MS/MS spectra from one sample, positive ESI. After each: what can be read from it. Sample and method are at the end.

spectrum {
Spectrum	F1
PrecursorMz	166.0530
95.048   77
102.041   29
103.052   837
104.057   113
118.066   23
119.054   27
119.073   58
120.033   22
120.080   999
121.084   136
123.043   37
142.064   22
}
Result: Tentative composition C5H12NO3S+. The call may need more than this one scan. Much of the strong signal is not assigned to this ion. Retention time: 0.3 min.

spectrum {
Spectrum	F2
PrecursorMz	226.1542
96.041   26
98.057   75
110.070   72 (C5H8N3+)
112.077   81 (C6H10NO+)
122.049   26
125.071   518 (C6H9N2O+)
126.074   84
127.090   35
136.069   37
136.106   43 (C4H14N3O2+ loss of C7H6)
153.058   48
154.073   553
163.957   30
167.071   27
181.134   202 (C10H17N2O+ loss of CH3NO)
183.158   53
184.054   31
190.964   38
209.125   999 (C11H17N2O2+ loss of NH3)
210.129   112
211.142   30
226.157   47
}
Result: Ion C11H20N3O2+, likely [M+H]+ of C11H19N3O2; structure open. Likely class: Carboxylic acids and derivatives. Confidence 0.88. Retention time: 0.4 min.
Chance of each structure for C11H19N3O2 [M+H]+: NCCCCC1NC(=O)C2CCCN2C1=O, p=0.39; not listed, p=0.61

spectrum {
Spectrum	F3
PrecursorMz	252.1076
98.056   29
110.070   71 (C5H8N3+)
125.070   69 (C6H9N2O+)
136.061   467 (C5H6N5+)
137.046   91
167.117   166
178.135   22
194.127   55
195.111   999
196.115   42
}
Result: Tentatively Deoxyadenosine, Nc1ncnc2c1ncn2C1CC(O)C(CO)O1 or a related isomer (C10H13N5O3, [M+H]+). Confidence 0.66. Retention time: 0.4 min.
Chance of each structure for C10H13N5O3 [M+H]+: Deoxyadenosine, Nc1ncnc2c1ncn2C1CC(O)C(CO)O1, p=0.40; 5'-deoxyadenosine, CC1OC(n2cnc3c(N)ncnc32)C(O)C1O, p=0.06; cordycepin, Nc1ncnc2c1ncn2C1OC(CO)CC1O, p=0.05; not listed, p=0.49

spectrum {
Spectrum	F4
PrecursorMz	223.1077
95.067   75
103.054   295 (C8H7+)
105.072   59
113.072   58
120.080   999 (C8H10N+)
125.004   61
125.072   209 (C6H9N2O+ loss of C5H6O2)
133.064   60 (C9H9O+ loss of C2H6N2O2)
142.075   54
150.033   58
154.074   94
157.076   94 (C10H9N2+ loss of CH6O3)
158.057   67
170.102   57
178.087   59 (C10H12NO2+ loss of CH3NO)
181.133   62
184.048   66
188.095   79
190.969   94
195.120   57
209.124   77
}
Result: Tentative composition C11H15N2O3+. Confidence 0.56. Retention time: 0.6 min.

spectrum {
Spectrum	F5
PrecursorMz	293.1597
103.054   92 (C8H7+)
107.051   39
108.051   25
120.081   75 (C8H10N+)
128.080   113 (C5H10N3O+)
129.084   32
131.049   145 (C9H7O+)
146.019   29
146.058   99 (C9H8NO+)
146.089   158
149.032   25
149.061   42
166.082   23
170.097   74 (C12H12N+)
171.090   28
188.029   33
188.107   999 (C12H14NO+)
189.107   143
193.054   22
234.113   597 (C13H16NO3+ loss of CH5N3)
235.121   44
246.110   23
}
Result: Ion C14H21N4O3+, likely [M+H]+ of C14H20N4O3; structure open. Likely class: Carboxylic acids and derivatives. Confidence 0.84. Retention time: 2.4 min.
Chance of each structure for C14H20N4O3 [M+H]+: N=C(N)NCCCC(=O)NC(Cc1ccccc1)C(=O)O (in silico), p=0.16; not listed, p=0.84

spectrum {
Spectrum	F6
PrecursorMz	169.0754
115.017   10
115.053   127 (C9H7+ loss of C2H2N2)
140.046   12
141.052   13
142.064   24 (C10H8N+ loss of HCN)
142.126   10
143.067   15
169.075   999 (C11H9N2+ (precursor))
}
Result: Tentatively Norharman, c1ccc2c(c1)[nH]c1cnccc12 (C11H8N2, [M+H]+). Likely class: Indoles and derivatives. This scan alone may not settle the call. Confidence 0.58. Retention time: 2.6 min.
Chance of each structure for C11H8N2 [M+H]+: Norharman, c1ccc2c(c1)[nH]c1cnccc12, p=0.58; Carboline, c1ccc2c(c1)[nH]c1ncccc12, p=0.04; not listed, p=0.38

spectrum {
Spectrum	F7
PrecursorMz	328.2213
110.071   46 (C5H8N3+)
116.073   41
136.062   63
149.050   61
152.061   68
153.070   75 (C12H9+)
169.136   44
171.079   52 (C12H11O+)
176.117   42 (C10H14N3+)
183.114   54
183.144   80
185.163   47 (C10H21N2O+)
211.140   90
212.133   44
215.019   62
215.137   999 (C10H19N2O3+)
216.140   140
229.092   76
233.007   66
233.039   131
235.112   42
251.053   57
}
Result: Tentatively Ile-Pro-Val, CCC(C)C(N)C(=O)N1CCCC1C(=O)NC(C(=O)O)C(C)C or a related isomer (C16H29N3O4, [M+H]+). Confidence 0.50. Retention time: 2.6 min.
Chance of each structure for C16H29N3O4 [M+H]+: Ile-Pro-Val, CCC(C)C(N)C(=O)N1CCCC1C(=O)NC(C(=O)O)C(C)C, p=0.40; Leu-Pro-Val, CC(C)CC(N)C(=O)N1CCCC1C(=O)NC(C(=O)O)C(C)C, p=0.04; not listed, p=0.56

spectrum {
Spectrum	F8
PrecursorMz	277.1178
103.053   67 (C8H7+)
108.042   171
115.080   34
118.059   36
120.079   999 (C8H10N+)
121.082   78
124.085   202
149.020   41
149.052   55
156.011   104
166.069   41
166.086   61 (C9H12NO2+)
167.075   53
186.017   34
186.041   49
186.088   98
191.075   45
199.090   35
204.044   318
207.103   51
213.112   160
214.130   37
}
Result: Tentative composition C14H17N2O4+. Likely class: Carboxylic acids and derivatives. Confidence 0.66. Retention time: 2.8 min.

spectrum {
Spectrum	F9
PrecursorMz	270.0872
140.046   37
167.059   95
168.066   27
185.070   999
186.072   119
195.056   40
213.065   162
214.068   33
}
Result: Tentative formulas, best first: C14H12N3O3+ 0.57. The first would be C14H11N3O3 as [M+H]+. Assuming C14H12N3O3+: peaks explained: 213.065 C12H9N2O2+, 185.070 C11H9N2O+, 167.059 C11H7N2+. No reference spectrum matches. Retention time: 3.3 min.

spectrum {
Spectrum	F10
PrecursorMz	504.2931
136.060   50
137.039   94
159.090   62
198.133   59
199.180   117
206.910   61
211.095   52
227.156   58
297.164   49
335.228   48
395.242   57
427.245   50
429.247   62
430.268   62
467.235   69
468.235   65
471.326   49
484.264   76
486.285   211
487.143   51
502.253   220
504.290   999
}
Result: Losses from the precursor: H2O to 486.285. No confident formula. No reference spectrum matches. Retention time: 4.1 min.

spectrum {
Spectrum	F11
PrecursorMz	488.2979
105.070   16 (C8H9+)
120.079   17
156.054   17
157.104   24
171.114   19
225.125   21
328.160   17
411.225   19
412.268   26
413.265   48 (C24H38NaO4+ loss of C2H5NO2)
451.232   17
452.265   55
453.265   37
454.289   20
468.243   34
470.204   49
470.289   239 (C26H41NNaO5+ loss of H2O)
471.271   35 (C26H40NaO6+ loss of NH3)
471.301   53
486.211   34
486.275   73
488.297   999 (C26H43NNaO6+ (precursor))
}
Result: Tentative composition C26H43NNaO6+. This scan alone may not settle the call. Confidence 0.74. Retention time: 4.2 min.

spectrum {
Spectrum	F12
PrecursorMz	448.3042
119.084   279 (C9H11+)
121.100   255 (C9H13+)
145.100   302 (C11H13+)
157.099   239 (C12H13+)
158.080   283 (C7H12NO3+)
159.118   508
161.134   404
175.111   246 (C12H15O+)
175.146   246 (C13H19+)
185.131   644 (C14H17+)
187.148   332 (C14H19+)
199.146   815 (C15H19+)
209.130   457 (C16H17+)
211.144   287
213.165   750 (C16H21+)
223.145   241
225.160   268
227.145   397
227.178   400 (C17H23+)
319.237   389
337.250   999 (C24H33O+)
412.276   558
}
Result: The ion is C26H42NO5+. Likely class: Steroids and steroid derivatives. This scan alone may not settle the call. Confidence 0.98. Retention time: 4.2 min.

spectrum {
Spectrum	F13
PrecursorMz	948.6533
337.252   167 (C24H33O+)
338.256   53
412.282   760
413.284   299
414.293   37
430.204   38
430.292   724
431.296   216
432.301   52
448.303   318
449.305   127
466.208   36
466.317   831
467.318   298
468.311   39
486.276   76
488.296   999
489.302   109
504.260   98
505.257   42
522.269   46 (C27H40NO9+)
622.020   62
}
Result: Tentative composition C52H90N3O12+. Another ion of the same compound would help confirm this. Confidence 0.85. Retention time: 4.6 min.

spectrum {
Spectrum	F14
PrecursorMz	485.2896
158.079   94
199.148   72 (C15H19+)
209.133   77 (C16H17+)
211.150   52 (C13H23S+)
213.163   92 (C16H21+)
227.144   125 (C13H23OS+)
229.156   35
241.157   36
254.195   34
295.234   36
319.235   186
320.235   57
337.249   559 (C24H33O+)
338.250   132
412.205   89
412.283   999
413.284   379
414.289   60
430.290   226
431.289   89
466.307   35
470.282   148
}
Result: Tentative composition C26H45O6S+. This scan alone may not settle the call. Confidence 0.58. Retention time: 4.6 min.

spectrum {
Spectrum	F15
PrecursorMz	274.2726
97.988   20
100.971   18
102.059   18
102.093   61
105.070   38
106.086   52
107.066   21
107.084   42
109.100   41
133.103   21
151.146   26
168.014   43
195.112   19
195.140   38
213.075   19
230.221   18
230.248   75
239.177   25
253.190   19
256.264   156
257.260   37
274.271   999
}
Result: Tentative composition C16H36NO2+. Retention time: 4.7 min.

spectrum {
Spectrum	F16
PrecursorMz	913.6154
213.161   40
214.168   59
227.154   38
319.239   71
337.248   249
338.242   79
355.250   37
412.172   35
412.282   999 (C26H38NO3+)
413.284   298
414.279   36
428.262   35
430.291   670 (C26H40NO4+)
431.291   239
432.309   50 (C26H42NO4+)
448.304   157 (C26H42NO5+)
449.308   86 (C23H45O8+)
466.315   108 (C26H44NO6+)
467.321   81
470.280   441 (C35H36N+)
510.286   64
587.357   95 (C34H51O8+)
}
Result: Tentative composition C52H85N2O11+. Confidence 0.73. Retention time: 4.8 min.
Chance of each structure for C52H84N2O11 [M+H]+: CC(CCC(=O)NCC(=O)OC1CCC2(C)C(C1)CC(O)C1C2CC(O)C2(C)C(C(C)CCC(=O)NCC(=O)O)CCC12)C1CCC2C3C(O)CC4CC(O)CCC4(C)C3CC(O)C12C, p=0.52; not listed, p=0.48

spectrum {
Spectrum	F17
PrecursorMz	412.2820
107.086   403 (C8H11+)
121.101   226 (C9H13+)
133.102   417
135.116   355 (C10H15+)
145.097   271
147.115   399 (C11H15+)
158.084   317
159.119   407
161.130   483 (C12H17+)
163.109   223
163.144   212
175.149   309 (C13H19+)
177.125   294 (C12H17O+)
185.134   302
187.148   476 (C14H19+)
189.166   286
199.147   431 (C15H19+)
201.164   999 (C15H21+)
215.176   607
229.159   213 (C16H21O+)
321.257   505 (C24H33+ loss of C2H5NO3)
339.266   688 (C24H35O+ loss of C2H3NO2)
}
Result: Tentative composition C26H38NO3+. Confidence 0.55. Retention time: 5.0 min.
Chance of each structure for C26H41NO5 [M+H-2H2O]+: CC(CCC(=O)N=CC(=O)O)C1CCC2C3C(O)CC4CC(O)CCC4(C)C3CCC12C (in silico), p=0.07; CC(CCC(=O)N=CC(=O)O)C1CCC2C3CCC4CC(O)CCC4(C)C3CC(O)C12C (in silico), p=0.06; not listed, p=0.87

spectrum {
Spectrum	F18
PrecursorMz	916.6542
158.083   44
189.164   26
201.163   32
321.249   25
337.260   38
339.267   58 (C24H35O+)
412.282   191
413.299   114
414.299   999 (C26H40NO3+)
415.220   21
415.300   253
416.303   36
430.292   105
431.306   89
432.310   346 (C26H42NO4+)
433.307   84
448.303   29
450.320   75 (C26H44NO5+)
466.316   20
470.288   388
471.287   81
472.302   297
}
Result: Tentative composition C52H90N3O10+. Another ion of the same compound would help confirm this. Confidence 0.84. Retention time: 5.1 min.

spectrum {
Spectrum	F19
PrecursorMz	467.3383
133.101   239 (C10H13+)
147.115   376 (C11H15+)
158.082   280
159.116   486 (C12H15+)
161.134   273
175.148   359 (C13H19+)
177.124   218
187.146   229 (C14H19+)
199.147   380 (C15H19+)
201.163   366 (C15H21+)
213.166   543
227.177   311 (C17H23+)
253.193   610 (C19H25+)
319.241   296 (C24H31+)
321.256   312 (C24H33+)
337.243   290
338.258   239
339.269   487 (C24H35O+)
412.285   541
413.298   930
414.302   999
415.307   265
}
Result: Tentative composition C27H47O6+. Likely class: Steroids and steroid derivatives. Confidence 0.89. Retention time: 5.1 min.

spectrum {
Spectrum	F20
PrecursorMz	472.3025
107.087   11
135.117   13 (C10H15+)
147.119   13
161.136   14
177.128   13
187.145   14
189.125   12
201.170   14
215.183   18
339.262   20 (C22H36NaO+)
395.260   18
396.292   25
397.275   58 (C26H37O3+ loss of H6NNaO2)
398.283   17
399.326   13
414.295   31
415.284   21 (C26H39O4+ loss of H4NNaO)
415.323   12
454.286   78 (C26H41NNaO4+ loss of H2O)
455.282   14
470.289   152
472.301   999 (C26H43NNaO5+ (precursor))
}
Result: Tentative composition C26H43NNaO5+. Likely class: Steroids and steroid derivatives. Confidence 0.80. Retention time: 5.1 min.

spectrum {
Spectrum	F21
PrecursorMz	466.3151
145.099   162 (C11H13+)
158.082   373
159.117   365 (C12H15+)
161.131   231 (C12H17+)
175.150   192
187.149   184 (C14H19+)
199.148   395 (C15H19+)
201.161   453 (C15H21+)
209.130   359 (C16H17+)
211.146   215 (C16H19+)
213.158   277
215.175   186
227.141   265 (C16H19O+)
229.158   206 (C16H21O+)
253.198   192
319.239   364 (C24H31+)
321.250   224
337.252   598 (C24H33O+)
338.260   192
339.266   316 (C24H35O+)
412.285   679 (C26H38NO3+ loss of 3 H2O)
414.301   999
}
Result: The ion is C26H44NO6+. Likely class: Steroids and steroid derivatives. Confidence 1.00. Retention time: 5.1 min.

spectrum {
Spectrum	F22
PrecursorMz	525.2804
159.113   51
184.063   58
211.146   57
249.122   58
251.188   50
281.207   56
292.109   55
319.243   75
332.299   150
348.283   91
351.272   51
414.326   63
427.217   76
427.252   114 (C23H39O5S+ loss of C3H7NaO2)
427.318   999 (C26H44NaO3+ loss of H2O4S)
428.313   305
429.331   69 (C26H46NaO3+ loss of O4S)
445.332   205
446.333   98
454.254   50
504.251   60
506.294   54
}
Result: Ion C26H46NaO7S+, likely [M+Na]+ of C26H46O7S; structure open. Likely class: Steroids and steroid derivatives. This scan alone may not settle the call. Confidence 0.80. Retention time: 5.2 min.

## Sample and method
Source given for the study: animalia
Instrument: maXis
Preparation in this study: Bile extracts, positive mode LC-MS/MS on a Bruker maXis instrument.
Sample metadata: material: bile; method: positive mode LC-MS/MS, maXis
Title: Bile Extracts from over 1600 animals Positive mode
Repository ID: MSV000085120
